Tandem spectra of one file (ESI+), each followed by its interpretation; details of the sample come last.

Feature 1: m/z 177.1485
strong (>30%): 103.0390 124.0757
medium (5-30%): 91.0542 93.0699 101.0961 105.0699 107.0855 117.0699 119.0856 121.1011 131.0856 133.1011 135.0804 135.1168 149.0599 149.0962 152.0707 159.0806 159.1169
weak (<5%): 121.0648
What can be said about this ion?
Fragments with one fitting formula: 101.0961 C6H13O+. RT 5.7 min.

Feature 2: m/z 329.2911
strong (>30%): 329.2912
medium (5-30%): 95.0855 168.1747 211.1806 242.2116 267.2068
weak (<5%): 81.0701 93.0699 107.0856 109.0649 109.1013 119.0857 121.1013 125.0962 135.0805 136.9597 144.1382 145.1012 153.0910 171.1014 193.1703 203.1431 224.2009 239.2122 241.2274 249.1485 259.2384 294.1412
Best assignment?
Tentative formulas, best first: C17H37N4O2+ (75% of fragment height). Fragments with one fitting formula: 168.1747 C11H22N+, 144.1382 C8H18NO+, 125.0962 C8H13O+, 109.1013 C8H13+, 107.0856 C8H11+, 95.0855 C7H11+, 93.0699 C7H9+, 81.0701 C6H9+. RT 5.7 min.

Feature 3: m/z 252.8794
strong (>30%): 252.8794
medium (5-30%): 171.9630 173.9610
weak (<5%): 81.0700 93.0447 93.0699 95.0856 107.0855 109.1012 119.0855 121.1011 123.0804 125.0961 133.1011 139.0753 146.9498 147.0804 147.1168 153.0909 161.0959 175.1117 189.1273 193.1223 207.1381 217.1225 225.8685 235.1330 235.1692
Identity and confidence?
Reads as inorganic or metal-containing ion. This scan alone may not settle the call. Estimated probability 0.78. RT 5.8 min.

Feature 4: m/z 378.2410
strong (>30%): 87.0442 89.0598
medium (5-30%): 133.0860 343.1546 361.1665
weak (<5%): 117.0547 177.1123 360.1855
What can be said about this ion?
Tentative formulas, best first: C18H37NO5P+ (79% of fragment height). Fragments with one fitting formula: 133.0860 C6H13O3+, 89.0598 C4H9O2+, 87.0442 C4H7O2+. RT 5.7 min.

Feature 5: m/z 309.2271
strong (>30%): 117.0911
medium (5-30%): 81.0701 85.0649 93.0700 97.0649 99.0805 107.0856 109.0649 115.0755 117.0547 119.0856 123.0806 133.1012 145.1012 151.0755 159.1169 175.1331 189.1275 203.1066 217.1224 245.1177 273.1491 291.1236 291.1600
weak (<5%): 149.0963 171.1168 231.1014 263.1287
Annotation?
Fragment formulas: 175.1331 C9H19O3+, 117.0911 C6H13O2+, 117.0547 C5H9O3+, 109.0649 C7H9O+, 99.0805 C6H11O+, 85.0649 C5H9O+. Best ion formula, uncertain: C15H33O6+. Estimated probability 0.68. RT 5.5 min.
Chance of each structure for C15H32O6 [M+H]+: PPG (5), CC(O)COC(C)COC(C)COC(C)COC(C)CO, p=0.18; 2-[2-(2-hydroxypropoxy)propoxy]-7-methyloctane-1,5,7-triol, CC(O)COC(C)COC(CO)CCC(O)CC(C)(C)O, p=0.05; CC(O)COC(C)COCC(C)OCC(C)OCC(C)O, p=0.04; not listed, p=0.73

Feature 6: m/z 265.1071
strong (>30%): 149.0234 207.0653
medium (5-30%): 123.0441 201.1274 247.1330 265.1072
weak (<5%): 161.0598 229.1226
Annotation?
Peaks explained: 207.0653 C11H11O4+, 161.0598 C10H9O2+, 149.0234 C8H5O3+, 123.0441 C7H7O2+. Likely formula C14H16O5 ([M+H]+, ion C14H17O5+). Estimated probability 0.87. RT 5.5 min.

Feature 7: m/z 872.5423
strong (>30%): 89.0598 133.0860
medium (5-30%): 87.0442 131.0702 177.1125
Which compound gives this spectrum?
Peaks explained: 133.0860 C6H13O3+, 89.0598 C4H9O2+. Likely OCCOCCOCCOCCOCCOCCOCCOCCOCCOCCOCCOCCOCCOCCOCCOCCOCCOCCOCCO (C38H78O20, [M+NH4]+). Class: Organooxygen compounds. Estimated probability 0.73. RT 5.4 min.
Chance of each structure for C38H78O20 [M+NH4]+: OCCOCCOCCOCCOCCOCCOCCOCCOCCOCCOCCOCCOCCOCCOCCOCCOCCOCCOCCO, p=0.73; not listed, p=0.27

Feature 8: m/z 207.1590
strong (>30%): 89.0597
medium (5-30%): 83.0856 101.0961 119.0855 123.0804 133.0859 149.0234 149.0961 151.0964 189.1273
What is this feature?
Tentatively Triethylene glycol monobutyl ether, CCCCOCCOCCOCCO or a related isomer (C10H22O4, [M+H]+). Estimated probability 0.62. RT 5.4 min.

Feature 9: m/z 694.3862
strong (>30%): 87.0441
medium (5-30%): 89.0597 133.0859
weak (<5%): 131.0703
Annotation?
Tentatively COC(=O)COCCOCCOCCOCCOCCOCCOCCOCCOCCOCCOCCOCCOCC(=O)O (C29H56O17, [M+NH4]+). Class: Carboxylic acids and derivatives. This scan alone may not settle the call. Estimated probability 0.57. RT 5.6 min.
Chance of each structure for C29H56O17 [M+NH4]+: COC(=O)COCCOCCOCCOCCOCCOCCOCCOCCOCCOCCOCCOCCOCC(=O)O, p=0.57; not listed, p=0.43

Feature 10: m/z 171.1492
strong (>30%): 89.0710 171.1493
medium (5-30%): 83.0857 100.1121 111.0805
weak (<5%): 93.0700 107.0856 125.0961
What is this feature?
Fragment formulas: 125.0961 C8H13O+, 111.0805 C7H11O+, 100.1121 C6H14N+, 93.0700 C7H9+, 89.0710 C3H9N2O+, 83.0857 C6H11+. Likely formula C9H18N2O ([M+H]+, ion C9H19N2O+). Estimated probability 0.88. RT 5.7 min.
Chance of each structure for C9H18N2O [M+H]+: 3-Cyclohexyl-1,1-dimethylurea, CN(C)C(=O)NC1CCCCC1, p=0.24; 1-Cyclohexyl-3-ethylurea, CCNC(=O)NC1CCCCC1, p=0.05; not listed, p=0.71

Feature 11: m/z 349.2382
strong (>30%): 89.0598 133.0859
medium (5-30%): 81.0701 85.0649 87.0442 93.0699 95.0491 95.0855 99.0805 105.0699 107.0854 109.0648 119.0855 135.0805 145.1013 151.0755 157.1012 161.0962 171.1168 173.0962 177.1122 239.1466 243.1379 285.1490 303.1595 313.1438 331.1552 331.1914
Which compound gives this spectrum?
Fragment formulas: 99.0805 C6H11O+, 81.0701 C6H9+. Best ion formula, uncertain: C21H33O4+. Estimated probability 0.72. RT 5.7 min.

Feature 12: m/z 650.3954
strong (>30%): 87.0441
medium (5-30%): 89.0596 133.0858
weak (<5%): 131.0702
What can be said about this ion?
Fragment formulas: 133.0858 C6H13O3+, 131.0702 C6H11O3+, 89.0596 C4H9O2+, 87.0441 C4H7O2+. Likely CC(=O)OCCOCCOCCOCCOCCOCCOCCOCCOCCOCCOCCOCCOCCO (C28H56O15, [M+NH4]+). Estimated probability 0.75. RT 5.4 min.
Chance of each structure for C28H56O15 [M+NH4]+: CC(=O)OCCOCCOCCOCCOCCOCCOCCOCCOCCOCCOCCOCCOCCO, p=0.75; not listed, p=0.25

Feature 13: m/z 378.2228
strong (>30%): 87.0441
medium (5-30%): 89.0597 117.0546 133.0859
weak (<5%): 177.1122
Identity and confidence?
Tentative formulas, best first: C16H32N3O7+ (89% of fragment height). Fragments with one fitting formula: 133.0859 C6H13O3+, 117.0546 C5H9O3+, 89.0597 C4H9O2+, 87.0441 C4H7O2+. RT 5.7 min.

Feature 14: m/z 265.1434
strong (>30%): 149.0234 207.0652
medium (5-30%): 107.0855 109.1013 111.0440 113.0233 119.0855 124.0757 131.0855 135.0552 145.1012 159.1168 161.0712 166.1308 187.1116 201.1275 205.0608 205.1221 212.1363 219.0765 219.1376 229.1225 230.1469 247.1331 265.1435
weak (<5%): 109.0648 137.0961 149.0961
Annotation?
The ion is C15H21O4+. This scan alone may not settle the call. Estimated probability 0.90. RT 5.5 min.
Chance of each structure: artemisinin, CC1CCC2C(C)C(=O)OC3OC4(C)CCC1C32OO4 as [M+H-H2O]+, p=0.30; C=C(CCC1C(C=C(C)C=O)OC(=O)C1C)C(C)=O as [M+H]+, p=0.03; not listed, p=0.67

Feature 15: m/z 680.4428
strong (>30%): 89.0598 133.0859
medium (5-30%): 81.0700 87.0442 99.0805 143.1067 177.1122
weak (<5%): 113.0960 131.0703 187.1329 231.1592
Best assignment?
Assigned ions: 177.1122 C8H17O4+, 143.1067 C8H15O2+, 133.0859 C6H13O3+, 99.0805 C6H11O+, 89.0598 C4H9O2+, 87.0442 C4H7O2+. Tentatively OCCOCCOCCOCCOCCOCCOCCCCOCCOCCOCCOCCOCCOCCOCCO or a related isomer (C30H62O15, [M+NH4]+). Estimated probability 0.52. RT 5.8 min.
Chance of each structure for C30H62O15 [M+NH4]+: CCOCCOCCOCCOCCOCCOCCOCCOCCOCCOCCOCCOCCOCCOCCO, p=0.30; OCCOCCOCCOCCOCCOCCOCCCCOCCOCCOCCOCCOCCOCCOCCO, p=0.17; not listed, p=0.53

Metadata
Source given for the study: environmental samples
Acquired on: Q Exactive
Study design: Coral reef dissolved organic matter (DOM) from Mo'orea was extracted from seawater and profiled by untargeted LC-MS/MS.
Setting: coral reef, Mo'orea
Material: seawater DOM (PPL extract)
Method: Q Exactive LC-MS/MS, PPL extract
Title: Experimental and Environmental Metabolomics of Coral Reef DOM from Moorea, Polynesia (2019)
